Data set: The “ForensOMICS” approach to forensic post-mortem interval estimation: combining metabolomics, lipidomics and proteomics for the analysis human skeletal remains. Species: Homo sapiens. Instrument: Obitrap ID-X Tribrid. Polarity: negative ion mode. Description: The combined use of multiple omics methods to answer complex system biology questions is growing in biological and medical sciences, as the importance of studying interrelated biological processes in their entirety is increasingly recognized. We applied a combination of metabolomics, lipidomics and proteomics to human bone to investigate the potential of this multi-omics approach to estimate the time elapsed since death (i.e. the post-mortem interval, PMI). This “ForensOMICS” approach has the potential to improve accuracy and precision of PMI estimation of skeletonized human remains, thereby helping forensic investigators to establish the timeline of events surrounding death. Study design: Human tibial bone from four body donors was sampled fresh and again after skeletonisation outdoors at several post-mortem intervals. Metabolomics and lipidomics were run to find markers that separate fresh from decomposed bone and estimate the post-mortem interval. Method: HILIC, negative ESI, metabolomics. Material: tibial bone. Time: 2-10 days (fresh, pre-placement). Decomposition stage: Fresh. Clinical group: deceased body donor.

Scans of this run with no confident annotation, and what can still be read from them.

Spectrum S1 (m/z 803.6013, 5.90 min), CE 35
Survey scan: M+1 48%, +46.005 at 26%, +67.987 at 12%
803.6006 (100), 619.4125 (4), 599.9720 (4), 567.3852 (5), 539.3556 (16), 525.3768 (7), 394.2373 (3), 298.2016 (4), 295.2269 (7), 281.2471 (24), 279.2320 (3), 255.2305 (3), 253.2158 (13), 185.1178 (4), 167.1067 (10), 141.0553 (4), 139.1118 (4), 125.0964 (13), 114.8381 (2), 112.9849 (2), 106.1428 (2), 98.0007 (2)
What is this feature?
Ion formula probably C48H83O9-.
Assigned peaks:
  803.6006 precursor
  567.3852 C32H55O8-
  539.3556 C30H51O8-
  525.3768 C30H53O7-
  295.2269 C18H31O3-
  281.2471 C18H33O2-
  279.2320 C18H31O2-
  255.2305 C16H31O2-
  253.2158 C16H29O2-
  185.1178 C10H17O3-
  167.1067 C10H15O2-
  141.0553 C7H9O3-
  139.1118 C9H15O-
  125.0964 C8H13O-

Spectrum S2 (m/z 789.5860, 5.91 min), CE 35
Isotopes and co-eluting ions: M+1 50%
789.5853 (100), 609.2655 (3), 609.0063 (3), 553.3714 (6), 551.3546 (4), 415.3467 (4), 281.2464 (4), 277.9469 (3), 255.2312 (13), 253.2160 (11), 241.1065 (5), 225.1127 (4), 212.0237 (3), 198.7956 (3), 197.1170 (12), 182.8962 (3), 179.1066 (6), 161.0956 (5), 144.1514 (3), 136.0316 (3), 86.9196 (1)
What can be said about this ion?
Ion formula probably C47H81O9-.
Assigned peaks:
  789.5853 precursor
  553.3714 C31H53O8-
  551.3546 C31H51O8-
  281.2464 C18H33O2-
  255.2312 C16H31O2-
  253.2160 C16H29O2-
  241.1065 C12H17O5-
  225.1127 C12H17O4-
  197.1170 C11H17O3-
  179.1066 C11H15O2-
  161.0956 C11H13O-

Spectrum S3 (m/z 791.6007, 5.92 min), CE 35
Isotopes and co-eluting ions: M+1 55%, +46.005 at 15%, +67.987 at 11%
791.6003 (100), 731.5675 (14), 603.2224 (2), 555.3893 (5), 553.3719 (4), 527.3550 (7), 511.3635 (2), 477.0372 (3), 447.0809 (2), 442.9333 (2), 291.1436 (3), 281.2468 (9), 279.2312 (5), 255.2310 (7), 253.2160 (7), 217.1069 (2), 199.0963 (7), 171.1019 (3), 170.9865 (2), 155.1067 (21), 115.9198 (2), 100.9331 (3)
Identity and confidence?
Ion formula probably C47H83O9-. (p = 0.89).
Assigned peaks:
  791.6003 precursor
  555.3893 C31H55O8-
  553.3719 C31H53O8-
  527.3550 C29H51O8-
  511.3635 C29H51O7-
  291.1436 C13H23O7-
  281.2468 C18H33O2-
  279.2312 C18H31O2-
  255.2310 C16H31O2-
  253.2160 C16H29O2-
  217.1069 C10H17O5-
  199.0963 C10H15O4-
  171.1019 C9H15O3-
  155.1067 C9H15O2-

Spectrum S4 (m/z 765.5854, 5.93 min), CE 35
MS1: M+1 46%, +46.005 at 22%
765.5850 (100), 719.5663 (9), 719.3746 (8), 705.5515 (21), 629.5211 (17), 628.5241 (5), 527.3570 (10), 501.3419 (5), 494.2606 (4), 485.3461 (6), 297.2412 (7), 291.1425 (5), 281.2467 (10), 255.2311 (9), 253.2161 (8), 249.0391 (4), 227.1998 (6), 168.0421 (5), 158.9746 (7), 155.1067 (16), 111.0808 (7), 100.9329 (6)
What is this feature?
Ion formula probably C45H81O9-. A better scan would help confirm this. (p = 0.78).
Assigned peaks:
  765.5850 precursor
  527.3570 C29H51O8-
  501.3419 C27H49O8-
  485.3461 C27H49O7-
  297.2412 C18H33O3-
  291.1425 C13H23O7-
  281.2467 C18H33O2-
  255.2311 C16H31O2-
  253.2161 C16H29O2-
  249.0391 C12H9O6-
  227.1998 C14H27O2-
  155.1067 C9H15O2-
  111.0808 C7H11O-

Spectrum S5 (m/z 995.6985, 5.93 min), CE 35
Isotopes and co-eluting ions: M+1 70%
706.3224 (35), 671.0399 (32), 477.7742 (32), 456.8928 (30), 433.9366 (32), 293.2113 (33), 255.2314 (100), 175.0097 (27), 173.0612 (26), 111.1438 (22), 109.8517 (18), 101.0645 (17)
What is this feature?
Ion formula probably C56H100O12P-. A better scan would help confirm this. Much of the strong signal is not assigned to this ion.

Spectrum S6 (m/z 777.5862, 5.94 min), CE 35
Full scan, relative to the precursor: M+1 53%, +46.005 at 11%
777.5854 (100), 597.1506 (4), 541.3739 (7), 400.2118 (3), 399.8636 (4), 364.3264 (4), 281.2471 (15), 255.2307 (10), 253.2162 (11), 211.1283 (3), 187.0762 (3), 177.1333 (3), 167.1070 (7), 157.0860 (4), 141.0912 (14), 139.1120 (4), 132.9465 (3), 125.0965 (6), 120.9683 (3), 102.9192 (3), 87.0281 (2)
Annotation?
Ion formula probably C46H81O9-.
Assigned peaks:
  777.5854 precursor
  541.3739 C30H53O8-
  281.2471 C18H33O2-
  255.2307 C16H31O2-
  253.2162 C16H29O2-
  187.0762 C12H11O2-
  167.1070 C10H15O2-
  157.0860 C8H13O3-
  141.0912 C8H13O2-
  139.1120 C9H15O-
  125.0965 C8H13O-

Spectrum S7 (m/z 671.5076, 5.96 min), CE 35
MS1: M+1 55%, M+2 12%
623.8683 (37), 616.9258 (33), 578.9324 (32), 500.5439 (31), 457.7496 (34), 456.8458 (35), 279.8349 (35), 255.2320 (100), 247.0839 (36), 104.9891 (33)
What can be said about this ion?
Reads as inorganic or metal-containing ion. (p = 0.65)

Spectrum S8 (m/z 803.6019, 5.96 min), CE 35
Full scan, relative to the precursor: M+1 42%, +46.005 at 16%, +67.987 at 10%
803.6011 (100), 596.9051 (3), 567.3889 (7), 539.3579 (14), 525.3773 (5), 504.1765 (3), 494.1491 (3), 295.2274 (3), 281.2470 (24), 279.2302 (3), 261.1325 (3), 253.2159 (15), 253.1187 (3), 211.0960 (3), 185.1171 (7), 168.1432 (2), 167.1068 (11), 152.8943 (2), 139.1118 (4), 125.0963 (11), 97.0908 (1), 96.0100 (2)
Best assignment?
Ion formula probably C48H83O9-.
Assigned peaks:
  803.6011 precursor
  567.3889 C32H55O8-
  539.3579 C30H51O8-
  525.3773 C30H53O7-
  295.2274 C18H31O3-
  281.2470 C18H33O2-
  279.2302 C18H31O2-
  261.1325 C12H21O6-
  253.2159 C16H29O2-
  211.0960 C11H15O4-
  185.1171 C10H17O3-
  167.1068 C10H15O2-
  139.1118 C9H15O-
  125.0963 C8H13O-

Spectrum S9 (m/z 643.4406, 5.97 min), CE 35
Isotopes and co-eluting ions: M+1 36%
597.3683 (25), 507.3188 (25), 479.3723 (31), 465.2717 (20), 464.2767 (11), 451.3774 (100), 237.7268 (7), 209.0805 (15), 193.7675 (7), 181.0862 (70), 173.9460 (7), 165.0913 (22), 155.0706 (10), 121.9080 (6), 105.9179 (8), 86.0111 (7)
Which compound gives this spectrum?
Ion formula probably C35H63O10-. (p = 0.61).
Assigned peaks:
  507.3188 C25H47O10-
  479.3723 C29H51O5-
  465.2717 C22H41O10-
  451.3774 C28H51O4-
  209.0805 C11H13O4-
  181.0862 C10H13O3-
  165.0913 C10H13O2-
  155.0706 C8H11O3-

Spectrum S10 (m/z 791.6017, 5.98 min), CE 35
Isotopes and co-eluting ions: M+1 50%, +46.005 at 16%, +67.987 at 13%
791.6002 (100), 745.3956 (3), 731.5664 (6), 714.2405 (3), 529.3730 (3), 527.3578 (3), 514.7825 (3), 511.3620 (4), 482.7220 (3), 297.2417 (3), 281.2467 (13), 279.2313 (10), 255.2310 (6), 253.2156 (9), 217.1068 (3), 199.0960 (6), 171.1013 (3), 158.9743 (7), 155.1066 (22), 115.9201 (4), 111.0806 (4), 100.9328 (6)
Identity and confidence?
Ion formula probably C47H83O9-. (p = 0.89).
Assigned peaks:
  791.6002 precursor
  529.3730 C29H53O8-
  527.3578 C29H51O8-
  511.3620 C29H51O7-
  297.2417 C18H33O3-
  281.2467 C18H33O2-
  279.2313 C18H31O2-
  255.2310 C16H31O2-
  253.2156 C16H29O2-
  217.1068 C10H17O5-
  199.0960 C10H15O4-
  171.1013 C9H15O3-
  155.1066 C9H15O2-
  111.0806 C7H11O-

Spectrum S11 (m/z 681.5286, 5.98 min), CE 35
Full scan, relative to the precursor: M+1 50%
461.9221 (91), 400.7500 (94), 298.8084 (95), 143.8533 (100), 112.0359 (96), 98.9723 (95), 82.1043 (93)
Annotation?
Reads as inorganic or metal-containing ion. (p = 0.65)

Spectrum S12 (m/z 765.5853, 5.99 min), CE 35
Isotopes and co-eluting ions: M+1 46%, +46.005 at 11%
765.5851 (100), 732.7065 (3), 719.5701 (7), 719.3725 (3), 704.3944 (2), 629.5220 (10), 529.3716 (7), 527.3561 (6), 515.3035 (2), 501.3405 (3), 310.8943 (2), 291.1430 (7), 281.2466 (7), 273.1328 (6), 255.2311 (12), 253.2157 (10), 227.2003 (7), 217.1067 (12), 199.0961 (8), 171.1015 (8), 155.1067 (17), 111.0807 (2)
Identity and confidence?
Ion formula probably C45H81O9-.
Assigned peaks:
  765.5851 precursor
  629.5220 C44H69O2-
  529.3716 C29H53O8-
  527.3561 C29H51O8-
  501.3405 C27H49O8-
  291.1430 C13H23O7-
  281.2466 C18H33O2-
  273.1328 C13H21O6-
  255.2311 C16H31O2-
  253.2157 C16H29O2-
  227.2003 C14H27O2-
  217.1067 C10H17O5-
  199.0961 C10H15O4-
  171.1015 C9H15O3-
  155.1067 C9H15O2-
  111.0807 C7H11O-

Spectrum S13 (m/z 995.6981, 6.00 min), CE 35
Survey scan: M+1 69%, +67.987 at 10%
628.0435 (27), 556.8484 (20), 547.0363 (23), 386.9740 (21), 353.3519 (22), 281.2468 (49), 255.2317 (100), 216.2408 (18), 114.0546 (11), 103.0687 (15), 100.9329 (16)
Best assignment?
A weak lead: PI O-47:5, C56H101O12P, [M-H]-. A better scan would help confirm this. (p = 0.67).
Assigned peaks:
  281.2468 C18H33O2-
  255.2317 C16H31O2-

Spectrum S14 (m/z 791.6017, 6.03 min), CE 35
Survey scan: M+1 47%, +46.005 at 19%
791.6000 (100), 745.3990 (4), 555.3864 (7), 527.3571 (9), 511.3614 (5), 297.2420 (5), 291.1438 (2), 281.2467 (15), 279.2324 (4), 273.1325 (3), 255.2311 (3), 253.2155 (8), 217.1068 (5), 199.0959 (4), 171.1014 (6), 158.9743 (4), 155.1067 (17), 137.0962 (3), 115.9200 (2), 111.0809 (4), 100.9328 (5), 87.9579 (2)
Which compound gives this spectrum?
Ion formula probably C47H83O9-. (p = 0.89).
Assigned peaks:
  791.6000 precursor
  555.3864 C31H55O8-
  527.3571 C29H51O8-
  511.3614 C29H51O7-
  297.2420 C18H33O3-
  291.1438 C13H23O7-
  281.2467 C18H33O2-
  279.2324 C18H31O2-
  273.1325 C13H21O6-
  255.2311 C16H31O2-
  253.2155 C16H29O2-
  217.1068 C10H17O5-
  199.0959 C10H15O4-
  171.1014 C9H15O3-
  155.1067 C9H15O2-
  137.0962 C9H13O-
  111.0809 C7H11O-

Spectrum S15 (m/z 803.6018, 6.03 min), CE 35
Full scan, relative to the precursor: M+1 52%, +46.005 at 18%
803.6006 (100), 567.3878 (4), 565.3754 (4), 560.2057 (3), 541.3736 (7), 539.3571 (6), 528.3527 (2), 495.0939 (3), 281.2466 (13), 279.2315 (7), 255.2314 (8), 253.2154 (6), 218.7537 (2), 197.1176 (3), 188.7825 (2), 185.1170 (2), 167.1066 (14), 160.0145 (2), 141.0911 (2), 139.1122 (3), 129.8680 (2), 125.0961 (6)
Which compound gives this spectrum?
Ion formula probably C48H83O9-.
Assigned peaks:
  803.6006 precursor
  567.3878 C32H55O8-
  565.3754 C32H53O8-
  541.3736 C30H53O8-
  539.3571 C30H51O8-
  281.2466 C18H33O2-
  279.2315 C18H31O2-
  255.2314 C16H31O2-
  253.2154 C16H29O2-
  197.1176 C11H17O3-
  185.1170 C10H17O3-
  167.1066 C10H15O2-
  141.0911 C8H13O2-
  139.1122 C9H15O-
  125.0961 C8H13O-

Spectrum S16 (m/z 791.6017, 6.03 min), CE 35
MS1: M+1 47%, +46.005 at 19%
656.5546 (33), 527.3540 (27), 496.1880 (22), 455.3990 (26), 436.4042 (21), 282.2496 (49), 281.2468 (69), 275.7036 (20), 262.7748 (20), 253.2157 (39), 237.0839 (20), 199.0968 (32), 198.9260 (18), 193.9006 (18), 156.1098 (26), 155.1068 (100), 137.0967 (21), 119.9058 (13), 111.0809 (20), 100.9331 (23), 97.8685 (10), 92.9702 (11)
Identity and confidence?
Ion formula probably C47H83O9-. A better scan would help confirm this. (p = 0.88).
Assigned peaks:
  527.3540 C29H51O8-
  281.2468 C18H33O2-
  253.2157 C16H29O2-
  199.0968 C10H15O4-
  155.1068 C9H15O2-
  137.0967 C9H13O-
  111.0809 C7H11O-

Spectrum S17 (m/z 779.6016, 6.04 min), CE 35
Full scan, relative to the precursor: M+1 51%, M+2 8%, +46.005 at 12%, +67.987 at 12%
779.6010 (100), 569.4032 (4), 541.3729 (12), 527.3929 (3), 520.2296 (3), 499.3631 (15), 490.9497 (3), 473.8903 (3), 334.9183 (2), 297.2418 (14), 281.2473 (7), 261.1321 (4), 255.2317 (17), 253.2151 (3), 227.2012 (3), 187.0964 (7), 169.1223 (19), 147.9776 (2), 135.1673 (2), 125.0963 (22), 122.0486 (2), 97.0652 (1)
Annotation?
Ion formula probably C46H83O9-.
Assigned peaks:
  779.6010 precursor
  569.4032 C32H57O8-
  541.3729 C30H53O8-
  527.3929 C30H55O7-
  499.3631 C28H51O7-
  297.2418 C18H33O3-
  281.2473 C18H33O2-
  261.1321 C12H21O6-
  255.2317 C16H31O2-
  253.2151 C16H29O2-
  227.2012 C14H27O2-
  187.0964 C9H15O4-
  169.1223 C10H17O2-
  125.0963 C8H13O-
  97.0652 C6H9O-

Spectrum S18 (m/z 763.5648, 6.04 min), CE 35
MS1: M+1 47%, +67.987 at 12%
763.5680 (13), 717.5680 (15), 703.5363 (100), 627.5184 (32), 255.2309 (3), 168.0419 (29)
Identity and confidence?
Likely the lipid SM 34:1;O3 (C39H79N2O7P, [M+HCOO]-). A better scan would help confirm this. (p = 0.71).
Assigned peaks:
  703.5363 C38H76N2O7P- loss of C2H4O2
  168.0419 C4H11NO4P-

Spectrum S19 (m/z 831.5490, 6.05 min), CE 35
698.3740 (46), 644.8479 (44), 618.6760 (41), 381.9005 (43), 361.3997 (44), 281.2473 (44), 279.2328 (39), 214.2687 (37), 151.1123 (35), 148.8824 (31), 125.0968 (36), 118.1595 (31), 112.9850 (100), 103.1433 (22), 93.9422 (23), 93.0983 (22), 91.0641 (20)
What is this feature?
Ion formula probably C41H81N2NaO11P-. This ion alone may not settle the call. The spectrum may be mixed.

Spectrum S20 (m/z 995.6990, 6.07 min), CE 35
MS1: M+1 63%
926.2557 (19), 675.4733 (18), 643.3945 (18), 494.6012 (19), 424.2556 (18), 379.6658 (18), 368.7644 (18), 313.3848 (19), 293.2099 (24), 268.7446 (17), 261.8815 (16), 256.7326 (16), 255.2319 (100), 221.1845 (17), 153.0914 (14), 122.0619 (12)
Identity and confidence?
A weak lead: PI O-47:5, C56H101O12P, [M-H]-. A better scan would help confirm this. (p = 0.67).
Assigned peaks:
  643.3945 C34H60O9P-
  293.2099 C18H29O3-
  255.2319 C16H31O2-
  153.0914 C9H13O2-

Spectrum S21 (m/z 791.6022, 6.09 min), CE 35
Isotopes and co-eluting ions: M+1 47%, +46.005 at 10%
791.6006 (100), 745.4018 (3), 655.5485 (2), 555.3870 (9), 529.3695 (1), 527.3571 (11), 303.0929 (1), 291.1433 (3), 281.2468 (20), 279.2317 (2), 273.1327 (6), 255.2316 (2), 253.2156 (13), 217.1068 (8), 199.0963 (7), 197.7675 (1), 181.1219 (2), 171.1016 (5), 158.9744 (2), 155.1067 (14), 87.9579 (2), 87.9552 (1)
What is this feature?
Ion formula probably C47H83O9-. (p = 0.89).
Assigned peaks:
  791.6006 precursor
  555.3870 C31H55O8-
  529.3695 C29H53O8-
  527.3571 C29H51O8-
  291.1433 C13H23O7-
  281.2468 C18H33O2-
  279.2317 C18H31O2-
  273.1327 C13H21O6-
  255.2316 C16H31O2-
  253.2156 C16H29O2-
  217.1068 C10H17O5-
  199.0963 C10H15O4-
  181.1219 C11H17O2-
  171.1016 C9H15O3-
  155.1067 C9H15O2-

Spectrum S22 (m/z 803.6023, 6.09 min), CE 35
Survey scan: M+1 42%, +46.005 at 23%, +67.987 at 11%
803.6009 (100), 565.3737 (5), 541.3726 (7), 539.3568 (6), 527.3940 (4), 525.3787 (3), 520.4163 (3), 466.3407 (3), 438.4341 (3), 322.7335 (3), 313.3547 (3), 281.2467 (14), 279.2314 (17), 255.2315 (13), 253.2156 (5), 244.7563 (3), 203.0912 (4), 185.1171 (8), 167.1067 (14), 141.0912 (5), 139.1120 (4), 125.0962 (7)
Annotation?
Ion formula probably C48H83O9-.
Assigned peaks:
  803.6009 precursor
  565.3737 C32H53O8-
  541.3726 C30H53O8-
  539.3568 C30H51O8-
  527.3940 C30H55O7-
  525.3787 C30H53O7-
  281.2467 C18H33O2-
  279.2314 C18H31O2-
  255.2315 C16H31O2-
  253.2156 C16H29O2-
  203.0912 C9H15O5-
  185.1171 C10H17O3-
  167.1067 C10H15O2-
  141.0912 C8H13O2-
  139.1120 C9H15O-
  125.0962 C8H13O-
